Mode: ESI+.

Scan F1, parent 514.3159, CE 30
{100.112|100.00 [C6H14N+]; 119.086|26.32 [C9H11+]; 127.827|5.93; 68.062|5.62}
Result: Ion formula probably C30H44NO6+. RT 57 s.

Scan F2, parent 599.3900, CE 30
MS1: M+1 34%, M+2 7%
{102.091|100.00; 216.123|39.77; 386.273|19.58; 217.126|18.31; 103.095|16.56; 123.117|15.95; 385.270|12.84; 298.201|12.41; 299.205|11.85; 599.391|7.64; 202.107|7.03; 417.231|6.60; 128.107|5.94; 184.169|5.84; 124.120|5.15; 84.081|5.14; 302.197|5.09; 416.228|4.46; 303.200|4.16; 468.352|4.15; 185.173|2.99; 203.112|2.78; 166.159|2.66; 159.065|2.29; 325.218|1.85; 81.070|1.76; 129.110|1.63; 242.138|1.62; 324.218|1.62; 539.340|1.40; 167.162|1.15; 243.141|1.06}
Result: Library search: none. No formula scored well. Fragments with one fitting formula: 128.107 C7H14NO+, 123.117 C9H15+, 102.091 C5H12NO+, 84.081 C5H10N+. RT 56 s.

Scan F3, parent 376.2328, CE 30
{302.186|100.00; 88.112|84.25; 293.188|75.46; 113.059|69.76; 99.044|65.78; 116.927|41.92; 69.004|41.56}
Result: Ion formula probably C18H34NO7+. This ion alone may not settle the call. The spectrum may be mixed. RT 56 s.

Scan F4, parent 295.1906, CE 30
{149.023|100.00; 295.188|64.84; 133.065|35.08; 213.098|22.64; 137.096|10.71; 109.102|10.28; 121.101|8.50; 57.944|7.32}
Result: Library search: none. Candidate ion formulas, none certain: C17H27O4+ (score 0.59, explains 67%). The first would be C17H26O4 as [M+H]+. If C17H27O4+: main product ions: 149.023 C8H5O3+, 137.096 C9H13O+, 133.065 C9H9O+, 121.101 C9H13+, 109.102 C8H13+. The spectrum may be mixed. RT 55 s.

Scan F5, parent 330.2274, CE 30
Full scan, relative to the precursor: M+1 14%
{116.107|100.00 [C6H14NO+]; 117.110|38.01; 124.121|15.36; 113.059|15.16 [C6H9O2+]; 186.806|14.92; 124.040|14.76 [C6H6NO2+]; 93.945|14.65; 69.077|14.16}
Result: Ion formula probably C17H32NO5+. This scan alone may not settle the call. RT 57 s.

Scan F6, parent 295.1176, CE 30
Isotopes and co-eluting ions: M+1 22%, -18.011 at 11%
{149.023|100.00 [C8H5O3+ (C7H14O3 lost)]; 133.065|19.87 [C9H9O+ (C6H10O5 lost)]; 295.117|6.89 [C15H19O6+ (precursor)]; 277.182|6.72; 123.117|5.66 [C9H15+ (C6H4O6 lost)]; 71.961|5.35; 57.070|5.14 [C4H9+]; 267.742|4.62; 97.065|4.22 [C6H9O+ (C9H10O5 lost)]}
Result: Ion formula probably C15H19O6+. RT 57 s.

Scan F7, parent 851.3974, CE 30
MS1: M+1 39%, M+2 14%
{437.193|100.00 [C24H30NaO6+]; 438.193|4.89; 437.271|2.45; 437.113|2.23; 227.118|1.06; 245.286|1.03}
Result: Ion formula probably C48H60NaO12+. RT 58 s.

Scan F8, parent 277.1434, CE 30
{149.023|100.00 [C8H5O3+ (C8H16O lost)]; 277.141|11.99 [C16H21O4+ (precursor)]; 56.020|7.93; 55.054|7.68 [C4H7+]; 248.100|7.51; 57.025|6.88; 79.953|6.76}
Result: Ion formula probably C16H21O4+. The spectrum may be mixed. RT 56 s.
Chance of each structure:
Mono(2-ethyl-5-hydroxyhexyl)phthalate, CCC(CCC(C)O)COC(=O)c1ccccc1C(=O)O as [M+H-H2O]+: 9%
CC1(C)CCC(OC(=O)c2ccccc2C(=O)O)CC1 as [M+H]+: 4%
other: 87%

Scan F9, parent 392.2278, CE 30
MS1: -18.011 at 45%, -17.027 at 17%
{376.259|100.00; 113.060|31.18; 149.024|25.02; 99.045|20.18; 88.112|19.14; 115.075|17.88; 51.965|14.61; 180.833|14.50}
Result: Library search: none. No formula scored well. Fragments with one fitting formula: 115.075 C6H11O2+, 113.060 C6H9O2+, 88.112 C5H14N+. RT 56 s.

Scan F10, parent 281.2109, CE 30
{135.080|100.00 [C9H11O+ (C8H18O2 lost)]; 107.085|34.72 [C8H11+ (C9H18O3 lost)]; 69.034|32.20 [C4H5O+]; 104.992|16.26; 83.049|15.70 [C5H7O+ (C12H22O2 lost)]; 57.033|14.26 [C3H5O+]; 129.055|12.41 [C6H9O3+ (C11H20 lost)]; 85.028|12.31 [C4H5O2+ (C13H24O lost)]; 111.044|11.70 [C6H7O2+ (C11H22O lost)]; 119.086|11.64 [C9H11+ (C8H18O3 lost)]; 147.065|11.58; 81.033|8.41 [C5H5O+]; 99.044|8.18 [C5H7O2+ (C12H22O lost)]; 61.029|7.84 [C2H5O2+]; 135.117|7.18 [C10H15+ (C7H14O3 lost)]; 63.074|7.01; 133.101|6.93 [C10H13+ (C7H16O3 lost)]; 103.039|6.57 [C4H7O3+ (C13H22 lost)]; 189.130|6.51; 195.103|6.51; 170.221|6.28; 254.186|6.23}
Result: Ion formula probably C17H29O3+. The spectrum may be mixed. RT 55 s.
Chance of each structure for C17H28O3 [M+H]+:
Dihydropanaxacol, CCCCCCCC(O)C(O)CC#CC#CC(O)CC: 12%
other: 88%

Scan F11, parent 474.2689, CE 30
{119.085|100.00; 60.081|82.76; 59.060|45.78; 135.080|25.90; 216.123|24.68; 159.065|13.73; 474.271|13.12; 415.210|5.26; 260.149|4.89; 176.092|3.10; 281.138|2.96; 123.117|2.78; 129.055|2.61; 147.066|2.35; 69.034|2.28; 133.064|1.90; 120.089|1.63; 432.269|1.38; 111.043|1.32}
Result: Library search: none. Candidate ion formulas, none certain: C22H37N5NaO5+ (score 0.12, explains 94%). Fragments with one fitting formula: 159.065 C7H11O4+, 135.080 C9H11O+, 119.085 C9H11+, 60.081 C3H10N+, 59.060 C2H7N2+. The spectrum may be mixed. RT 56 s.

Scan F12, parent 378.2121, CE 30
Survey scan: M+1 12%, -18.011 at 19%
{99.044|100.00 [C5H7O2+]; 97.064|48.83 [C6H9O+]; 115.075|46.83 [C6H11O2+]; 101.060|44.92 [C5H9O2+]; 78.948|40.11}
Result: C17H32NO8+; most likely C17H28O8 as [M+NH4]+. No structure assigned. This scan alone may not settle the call. RT 57 s.
Chance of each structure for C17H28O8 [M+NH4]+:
C(OCC(COCC1CO1)(COCC1CO1)COCC1CO1)C1CO1: 34%
CCC(=O)OCC(COC(=O)CC)(COC(=O)CC)COC(=O)CC: 5%
other: 61%

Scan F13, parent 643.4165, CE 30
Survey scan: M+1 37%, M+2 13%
{643.417|100.00 [C33H59N2O10+ (precursor)]; 146.117|94.38 [C7H16NO2+]; 216.123|18.12 [C10H18NO4+]; 298.201|16.36 [C16H28NO4+]; 429.295|14.09 [C22H41N2O6+]; 123.117|12.38 [C9H15+]; 184.170|5.73 [C11H22NO+]; 84.080|5.46 [C5H10N+]; 228.194|5.22; 311.144|4.20 [C11H23N2O8+]; 511.371|4.01; 401.761|3.56}
Result: Ion formula probably C33H59N2O10+. RT 57 s.

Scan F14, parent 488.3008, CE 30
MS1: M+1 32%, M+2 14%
{74.096|100.00 [C4H12N+]; 119.086|10.47 [C9H11+]; 88.112|4.70 [C5H14N+]; 75.100|3.65; 248.745|2.98; 64.910|2.91; 123.021|2.89}
Result: Ion formula probably C28H42NO6+. This scan alone may not settle the call. RT 56 s.

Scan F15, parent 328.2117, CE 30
{246.133|100.00 [C11H20NO5+ (C6H10 lost)]; 85.028|77.73 [C4H5O2+]; 269.175|32.50 [C15H25O4+ (C2H5NO lost)]; 88.112|31.52 [C5H14N+]; 60.081|27.47 [C3H10N+]; 70.069|14.61; 77.049|14.14}
Result: Ion formula probably C17H30NO5+. Likely class: Fatty Acyls. The spectrum may be mixed. RT 58 s.

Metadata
Organism or sample type: Caenorhabditis elegans
Acquired on: Thermo Orbitrap ID-X Tribrid
Genotype: wild type
Material: whole worms (day 1 adults)
Medium: NGM plates with OP50, 51 mM NaCl
Method: positive mode lipidomics, C18
Time: day 1 adult
Run details: sample source: C.Elegans tissue
Study: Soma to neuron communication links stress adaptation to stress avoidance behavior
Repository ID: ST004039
